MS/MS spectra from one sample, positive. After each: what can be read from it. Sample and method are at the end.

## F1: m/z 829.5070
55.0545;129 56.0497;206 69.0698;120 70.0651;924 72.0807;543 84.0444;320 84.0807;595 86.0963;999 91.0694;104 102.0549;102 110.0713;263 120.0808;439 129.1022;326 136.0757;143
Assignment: Fragments with one fitting formula: 129.1022 C6H13N2O+, 120.0808 C8H10N+, 110.0713 C5H8N3+, 86.0963 C5H12N+, 84.0807 C5H10N+, 84.0444 C4H6NO+, 72.0807 C4H10N+, 70.0651 C4H8N+. tR 5.1 min.

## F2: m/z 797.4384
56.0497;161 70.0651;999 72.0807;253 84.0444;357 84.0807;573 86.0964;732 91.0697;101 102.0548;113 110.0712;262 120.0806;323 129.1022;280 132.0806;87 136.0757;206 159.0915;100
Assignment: Fragments with one fitting formula: 129.1022 C6H13N2O+, 120.0806 C8H10N+, 110.0712 C5H8N3+, 86.0964 C5H12N+, 84.0807 C5H10N+, 84.0444 C4H6NO+, 72.0807 C4H10N+, 70.0651 C4H8N+. tR 5.0 min.

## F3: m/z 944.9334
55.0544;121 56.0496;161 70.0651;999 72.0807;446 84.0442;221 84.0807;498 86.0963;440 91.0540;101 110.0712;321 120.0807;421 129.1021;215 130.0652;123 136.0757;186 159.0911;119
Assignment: Fragments with one fitting formula: 129.1021 C6H13N2O+, 120.0807 C8H10N+, 110.0712 C5H8N3+, 86.0963 C5H12N+, 84.0807 C5H10N+, 84.0442 C4H6NO+, 72.0807 C4H10N+, 70.0651 C4H8N+. tR 5.0 min.

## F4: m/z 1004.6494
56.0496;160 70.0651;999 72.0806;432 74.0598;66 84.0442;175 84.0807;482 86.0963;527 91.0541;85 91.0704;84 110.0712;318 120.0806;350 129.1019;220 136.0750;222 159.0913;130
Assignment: Fragments with one fitting formula: 129.1019 C6H13N2O+, 120.0806 C8H10N+, 110.0712 C5H8N3+, 86.0963 C5H12N+, 84.0807 C5H10N+, 84.0442 C4H6NO+, 72.0806 C4H10N+, 70.0651 C4H8N+. tR 5.0 min.

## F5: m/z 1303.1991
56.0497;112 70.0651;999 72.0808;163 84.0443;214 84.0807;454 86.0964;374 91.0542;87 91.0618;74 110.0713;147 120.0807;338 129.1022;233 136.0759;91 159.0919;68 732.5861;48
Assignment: Fragments with one fitting formula: 129.1022 C6H13N2O+, 120.0807 C8H10N+, 110.0713 C5H8N3+, 86.0964 C5H12N+, 84.0807 C5H10N+, 84.0443 C4H6NO+, 72.0808 C4H10N+, 70.0651 C4H8N+. tR 4.8 min.

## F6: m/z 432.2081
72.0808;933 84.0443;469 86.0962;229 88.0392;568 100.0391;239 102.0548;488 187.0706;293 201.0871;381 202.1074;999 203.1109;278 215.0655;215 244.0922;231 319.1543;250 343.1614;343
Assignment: Fragments with one fitting formula: 102.0548 C4H8NO2+, 100.0391 C4H6NO2+, 88.0392 C3H6NO2+, 86.0962 C5H12N+, 84.0443 C4H6NO+, 72.0808 C4H10N+. tR 1.1 min.

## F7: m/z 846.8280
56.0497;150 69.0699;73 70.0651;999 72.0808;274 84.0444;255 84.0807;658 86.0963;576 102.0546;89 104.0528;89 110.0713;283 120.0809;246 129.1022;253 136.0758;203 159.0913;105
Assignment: Fragments with one fitting formula: 129.1022 C6H13N2O+, 120.0809 C8H10N+, 110.0713 C5H8N3+, 86.0963 C5H12N+, 84.0807 C5H10N+, 84.0444 C4H6NO+, 72.0808 C4H10N+, 70.0651 C4H8N+. tR 5.2 min.

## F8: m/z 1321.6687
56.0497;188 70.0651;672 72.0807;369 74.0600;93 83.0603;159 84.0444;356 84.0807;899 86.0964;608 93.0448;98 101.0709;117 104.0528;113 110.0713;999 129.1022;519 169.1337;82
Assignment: Fragments with one fitting formula: 129.1022 C6H13N2O+, 110.0713 C5H8N3+, 86.0964 C5H12N+, 84.0807 C5H10N+, 84.0444 C4H6NO+, 72.0807 C4H10N+, 70.0651 C4H8N+, 56.0497 C3H6N+. tR 4.1 min.

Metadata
Species: Mus musculus
Instrument: Q Exactive
Preparation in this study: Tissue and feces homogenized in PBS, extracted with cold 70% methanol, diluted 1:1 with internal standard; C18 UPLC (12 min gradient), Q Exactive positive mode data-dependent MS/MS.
Material: kidney
Genotype: wild type
Extract: 70% methanol
Title: BAAT knockout mouse metabolome
Keywords: Mouse, bile acid, BAAT
Repository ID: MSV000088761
